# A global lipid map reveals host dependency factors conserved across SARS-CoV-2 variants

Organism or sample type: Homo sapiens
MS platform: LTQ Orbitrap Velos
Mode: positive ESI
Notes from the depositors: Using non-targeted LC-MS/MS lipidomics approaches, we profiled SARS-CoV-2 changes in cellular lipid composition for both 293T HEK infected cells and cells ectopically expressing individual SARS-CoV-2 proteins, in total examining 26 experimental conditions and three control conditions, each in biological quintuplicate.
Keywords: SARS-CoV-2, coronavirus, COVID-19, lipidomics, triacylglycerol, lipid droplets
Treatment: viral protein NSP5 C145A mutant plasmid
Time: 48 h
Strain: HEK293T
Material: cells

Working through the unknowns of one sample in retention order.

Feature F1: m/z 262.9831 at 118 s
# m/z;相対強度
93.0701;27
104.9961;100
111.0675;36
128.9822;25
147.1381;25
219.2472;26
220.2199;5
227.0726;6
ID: No confident formula. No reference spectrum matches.

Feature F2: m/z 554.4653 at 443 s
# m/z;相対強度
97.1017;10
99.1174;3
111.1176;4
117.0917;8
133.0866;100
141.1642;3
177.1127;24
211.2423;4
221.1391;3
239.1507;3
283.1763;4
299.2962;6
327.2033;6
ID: Tentatively CCCCCCCCCCCCCCCOCCOCCOCCOCCOCCOCCOCCO or a related isomer (C29H60O8, [M+NH4]+). Class: Organooxygen compounds.
Peak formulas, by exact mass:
- 97.1017 = C7H13+
- 117.0917 = C6H13O2+
- 211.2423 = C15H31+
- 299.2962 = C19H39O2+
- 327.2033 = C14H31O8+
Ranked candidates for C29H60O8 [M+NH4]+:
- CCCCCCCCCCCCCCCOCCOCCOCCOCCOCCOCCOCCO 32%
- none of these 68%

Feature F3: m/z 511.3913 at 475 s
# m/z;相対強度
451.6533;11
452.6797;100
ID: Tentative composition C32H51N2O3+. Another ion of the same compound would help confirm this. Some main peaks are unassigned, so the spectrum may be mixed.

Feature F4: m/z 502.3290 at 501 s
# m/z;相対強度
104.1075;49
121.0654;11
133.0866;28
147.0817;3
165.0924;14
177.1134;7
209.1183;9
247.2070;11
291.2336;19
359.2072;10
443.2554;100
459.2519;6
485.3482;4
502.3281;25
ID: Likely the lipid LPC O-16:1 (C24H50NO6P, [M+Na]+).
Peak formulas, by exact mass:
- 104.1075 = C5H14NO+
- 121.0654 = C8H9O+
- 165.0924 = C10H13O2+
- 209.1183 = C12H17O3+
- 247.2070 = C17H27O+
- 443.2554 = C21H41NaO6P+ (C3H9N lost)
- 502.3281 = C24H50NNaO6P+ (precursor)

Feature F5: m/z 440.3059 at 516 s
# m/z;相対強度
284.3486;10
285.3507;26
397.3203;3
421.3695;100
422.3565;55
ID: Tentative composition C21H45NO6P+. The selected precursor is its M+2 isotope peak.

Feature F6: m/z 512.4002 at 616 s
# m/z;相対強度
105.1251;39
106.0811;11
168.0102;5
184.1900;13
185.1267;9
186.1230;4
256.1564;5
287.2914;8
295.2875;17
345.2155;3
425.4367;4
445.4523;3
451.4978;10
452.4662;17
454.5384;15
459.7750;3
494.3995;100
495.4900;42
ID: Tentative composition C26H57NO6P+. The selected precursor is its M+2 isotope peak.

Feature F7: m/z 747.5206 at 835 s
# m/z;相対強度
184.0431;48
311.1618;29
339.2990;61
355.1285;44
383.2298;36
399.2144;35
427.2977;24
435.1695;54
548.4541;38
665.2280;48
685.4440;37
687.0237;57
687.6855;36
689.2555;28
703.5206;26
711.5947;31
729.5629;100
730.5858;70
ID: Tentative composition C40H76O10P+. Another ion of the same compound would help confirm this.

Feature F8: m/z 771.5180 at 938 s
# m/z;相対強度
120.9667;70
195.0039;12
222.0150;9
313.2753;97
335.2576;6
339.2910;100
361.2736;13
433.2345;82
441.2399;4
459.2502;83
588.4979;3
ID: Tentative composition C40H77NaO10P+.
Peak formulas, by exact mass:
- 195.0039 = C3H9NaO6P+
- 313.2753 = C19H37O3+
- 335.2576 = C19H36NaO3+
- 339.2910 = C21H39O3+
- 361.2736 = C21H38NaO3+
- 433.2345 = C19H39NaO7P+
- 459.2502 = C21H41NaO7P+

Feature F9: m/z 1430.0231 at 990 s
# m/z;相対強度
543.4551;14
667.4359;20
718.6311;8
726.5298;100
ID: Tentative composition C76H148N2NaO16P2+. Another ion of the same compound would help confirm this. Some main peaks are unassigned, so the spectrum may be mixed.

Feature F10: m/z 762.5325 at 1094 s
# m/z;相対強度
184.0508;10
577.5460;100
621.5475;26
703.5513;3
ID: C40H77NO10P+; most likely C40H76NO10P as [M+H]+. No structure assigned. Class: Glycerophospholipids. A better scan would help confirm this.
Peak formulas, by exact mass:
- 621.5475 = C39H73O5+

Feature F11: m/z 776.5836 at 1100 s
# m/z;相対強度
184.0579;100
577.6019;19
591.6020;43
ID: Tentative composition C42H83NO9P+. A better scan would help confirm this.

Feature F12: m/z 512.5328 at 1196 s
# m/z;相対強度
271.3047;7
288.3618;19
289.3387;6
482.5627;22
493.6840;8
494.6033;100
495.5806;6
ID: Likely inorganic or metal-containing ion.

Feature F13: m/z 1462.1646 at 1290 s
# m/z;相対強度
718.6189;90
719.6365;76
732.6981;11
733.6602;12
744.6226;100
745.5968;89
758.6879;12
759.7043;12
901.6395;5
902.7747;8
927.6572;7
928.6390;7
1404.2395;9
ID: Tentative composition C80H164N2NaO14P2+. Another ion of the same compound would help confirm this. Some main peaks are unassigned, so the spectrum may be mixed.

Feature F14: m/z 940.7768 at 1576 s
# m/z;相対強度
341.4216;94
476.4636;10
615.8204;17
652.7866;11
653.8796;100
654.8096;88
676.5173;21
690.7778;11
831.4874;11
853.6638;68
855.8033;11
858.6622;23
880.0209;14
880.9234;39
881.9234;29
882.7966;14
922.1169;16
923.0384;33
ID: Tentative composition C55H107NO8P+.

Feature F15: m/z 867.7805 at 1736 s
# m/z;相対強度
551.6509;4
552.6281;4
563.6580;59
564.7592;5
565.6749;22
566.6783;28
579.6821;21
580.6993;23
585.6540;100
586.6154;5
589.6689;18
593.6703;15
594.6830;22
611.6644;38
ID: Tentative composition C55H104NaO5+. Another ion of the same compound would help confirm this.

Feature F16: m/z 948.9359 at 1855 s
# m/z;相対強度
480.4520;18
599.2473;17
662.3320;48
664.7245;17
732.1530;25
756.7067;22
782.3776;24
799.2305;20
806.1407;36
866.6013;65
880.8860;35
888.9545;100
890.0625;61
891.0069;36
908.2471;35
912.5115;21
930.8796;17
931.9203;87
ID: Tentative composition C61H122NO5+.

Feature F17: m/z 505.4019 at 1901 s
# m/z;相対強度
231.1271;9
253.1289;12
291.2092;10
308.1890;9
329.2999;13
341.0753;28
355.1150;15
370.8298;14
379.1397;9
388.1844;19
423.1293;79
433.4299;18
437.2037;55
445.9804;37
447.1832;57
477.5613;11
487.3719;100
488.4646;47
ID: Tentative composition C30H53N2O4+. A better scan would help confirm this. Some main peaks are unassigned, so the spectrum may be mixed.

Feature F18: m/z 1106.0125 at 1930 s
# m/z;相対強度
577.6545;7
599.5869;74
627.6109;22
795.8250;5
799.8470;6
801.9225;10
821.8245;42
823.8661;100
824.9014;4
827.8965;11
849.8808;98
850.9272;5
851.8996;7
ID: Tentative composition C71H134NaO6+.
Peak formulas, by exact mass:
- 627.6109 = C43H79O2+
- 827.8965 = C58H115O+
- 851.8996 = C60H115O+

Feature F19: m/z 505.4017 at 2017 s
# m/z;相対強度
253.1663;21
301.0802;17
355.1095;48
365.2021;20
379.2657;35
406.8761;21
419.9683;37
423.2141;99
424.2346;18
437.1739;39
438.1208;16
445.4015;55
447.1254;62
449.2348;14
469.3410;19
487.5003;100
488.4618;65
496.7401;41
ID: Tentative composition C30H53N2O4+. A better scan would help confirm this. Some main peaks are unassigned, so the spectrum may be mixed.
